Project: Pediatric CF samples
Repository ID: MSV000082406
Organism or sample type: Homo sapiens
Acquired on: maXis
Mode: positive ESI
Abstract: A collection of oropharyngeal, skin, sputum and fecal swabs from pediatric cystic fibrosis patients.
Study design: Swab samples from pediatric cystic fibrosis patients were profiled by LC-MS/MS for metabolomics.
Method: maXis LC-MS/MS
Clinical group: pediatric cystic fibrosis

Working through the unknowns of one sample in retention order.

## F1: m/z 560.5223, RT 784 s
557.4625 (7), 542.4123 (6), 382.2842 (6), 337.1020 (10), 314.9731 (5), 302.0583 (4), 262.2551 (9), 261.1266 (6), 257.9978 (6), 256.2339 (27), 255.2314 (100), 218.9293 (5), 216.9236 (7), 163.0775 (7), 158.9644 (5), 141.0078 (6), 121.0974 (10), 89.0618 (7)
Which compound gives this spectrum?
Likely formula C33H66O5 ([M+NH4]+, ion C33H70NO5+). This scan alone may not settle the call.
Annotated peaks: 255.2314: C16H31O2+

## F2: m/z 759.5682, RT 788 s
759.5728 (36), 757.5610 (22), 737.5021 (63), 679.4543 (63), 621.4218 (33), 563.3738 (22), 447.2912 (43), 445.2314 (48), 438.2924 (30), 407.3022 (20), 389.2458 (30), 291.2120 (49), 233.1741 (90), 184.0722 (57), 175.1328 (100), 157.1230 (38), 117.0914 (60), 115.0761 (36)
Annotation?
Best ion formula, uncertain: C42H81NO8P+. The selected precursor is its M+1 isotope peak.

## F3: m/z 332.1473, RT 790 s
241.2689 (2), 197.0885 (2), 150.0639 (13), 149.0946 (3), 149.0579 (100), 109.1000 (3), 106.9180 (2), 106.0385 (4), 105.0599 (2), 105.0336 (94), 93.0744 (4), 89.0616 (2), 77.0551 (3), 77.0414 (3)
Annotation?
Ion formula C18H22NO5+; adduct and structure open. This scan alone may not settle the call. Some main peaks are unassigned, so the spectrum may be mixed.

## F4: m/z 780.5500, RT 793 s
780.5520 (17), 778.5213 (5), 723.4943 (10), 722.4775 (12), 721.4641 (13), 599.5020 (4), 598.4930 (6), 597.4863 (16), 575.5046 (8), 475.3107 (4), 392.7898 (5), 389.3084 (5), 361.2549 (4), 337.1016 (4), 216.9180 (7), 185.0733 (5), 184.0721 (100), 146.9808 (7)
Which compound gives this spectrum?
Likely formula C44H78NO8P ([M+H]+, ion C44H79NO8P+). Likely class: Glycerophospholipids.
Annotated peaks: 780.5520: C44H79NO8P+ (precursor) | 723.4943: C41H72O8P+ (C3H7N lost) | 598.4930: C35H69NO4P+ | 184.0721: C5H15NO4P+

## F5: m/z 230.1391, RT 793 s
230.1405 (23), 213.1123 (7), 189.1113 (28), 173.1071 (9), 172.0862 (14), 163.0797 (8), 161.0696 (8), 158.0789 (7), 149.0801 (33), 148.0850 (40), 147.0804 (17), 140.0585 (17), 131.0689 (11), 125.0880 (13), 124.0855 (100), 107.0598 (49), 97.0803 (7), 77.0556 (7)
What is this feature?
Best ion formula, uncertain: C12H16N5+. This scan alone may not settle the call.

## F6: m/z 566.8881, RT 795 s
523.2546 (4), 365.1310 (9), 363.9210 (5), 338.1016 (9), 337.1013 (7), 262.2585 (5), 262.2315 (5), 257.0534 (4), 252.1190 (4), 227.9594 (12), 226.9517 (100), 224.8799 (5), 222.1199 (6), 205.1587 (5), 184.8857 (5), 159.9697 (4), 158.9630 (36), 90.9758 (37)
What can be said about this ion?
Reads as inorganic or metal-containing ion.

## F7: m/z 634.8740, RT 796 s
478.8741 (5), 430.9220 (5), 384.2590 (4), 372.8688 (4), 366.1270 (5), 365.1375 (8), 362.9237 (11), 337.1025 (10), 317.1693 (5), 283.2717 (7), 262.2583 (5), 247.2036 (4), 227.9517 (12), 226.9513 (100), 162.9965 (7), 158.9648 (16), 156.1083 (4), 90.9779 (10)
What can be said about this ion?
Reads as inorganic or metal-containing ion. This scan alone may not settle the call.

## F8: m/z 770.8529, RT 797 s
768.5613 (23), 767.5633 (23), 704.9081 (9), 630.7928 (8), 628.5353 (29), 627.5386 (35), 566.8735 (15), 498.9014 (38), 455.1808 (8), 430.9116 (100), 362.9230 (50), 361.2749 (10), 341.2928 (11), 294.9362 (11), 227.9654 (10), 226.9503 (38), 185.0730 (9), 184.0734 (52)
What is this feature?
Reads as salt cluster ion (C11H7O18F6Na10+). This scan alone may not settle the call.

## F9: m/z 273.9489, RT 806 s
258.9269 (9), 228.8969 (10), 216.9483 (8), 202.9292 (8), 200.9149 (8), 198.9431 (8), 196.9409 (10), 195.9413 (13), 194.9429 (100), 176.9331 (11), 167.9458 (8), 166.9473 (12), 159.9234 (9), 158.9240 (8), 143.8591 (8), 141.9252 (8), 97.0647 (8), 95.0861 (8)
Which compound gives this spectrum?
Reads as inorganic or metal-containing ion.

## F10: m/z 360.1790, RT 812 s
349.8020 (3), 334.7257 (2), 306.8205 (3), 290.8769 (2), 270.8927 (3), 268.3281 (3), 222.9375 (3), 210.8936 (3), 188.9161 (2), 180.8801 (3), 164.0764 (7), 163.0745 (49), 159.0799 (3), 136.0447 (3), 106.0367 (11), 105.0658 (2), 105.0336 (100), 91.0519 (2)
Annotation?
Best ion formula, uncertain: C20H26NO5+. This scan alone may not settle the call.
Annotated peaks: 163.0745: C10H11O2+ | 105.0336: C7H5O+

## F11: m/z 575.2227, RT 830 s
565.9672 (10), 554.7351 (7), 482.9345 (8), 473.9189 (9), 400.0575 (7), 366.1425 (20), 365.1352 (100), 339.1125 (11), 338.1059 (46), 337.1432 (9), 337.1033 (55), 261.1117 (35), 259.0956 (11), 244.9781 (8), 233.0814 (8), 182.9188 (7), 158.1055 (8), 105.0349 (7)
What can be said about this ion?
Likely formula C31H36O9 ([M+Na]+, ion C31H36NaO9+).
Annotated peaks: 366.1425: C20H23NaO5+• | 365.1352: C20H22NaO5+ | 337.1432: C21H21O4+ | 337.1033: C18H18NaO5+ | 261.1117: C15H17O4+ | 259.0956: C15H15O4+

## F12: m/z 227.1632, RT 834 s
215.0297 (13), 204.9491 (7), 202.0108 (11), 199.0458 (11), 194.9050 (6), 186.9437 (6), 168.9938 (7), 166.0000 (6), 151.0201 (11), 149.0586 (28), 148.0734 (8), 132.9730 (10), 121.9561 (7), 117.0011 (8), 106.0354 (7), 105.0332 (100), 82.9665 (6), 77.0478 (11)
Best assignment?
Best ion formula, uncertain: C13H23O3+.
Annotated peaks: 105.0332: C7H5O+
Candidates for C13H22O3 [M+H]+, with the chance of each: 0.08 Methyl dihydrojasmonate, CCCCCC1C(=O)CCC1CC(=O)OC | 0.04 bis(1-ethylcyclobutyl) carbonate, CCC1(OC(=O)OC2(CC)CCC2)CCC1 | 0.04 CC1CCC2C(C)C(O)CCC2(C)OC1=O | 0.84 other
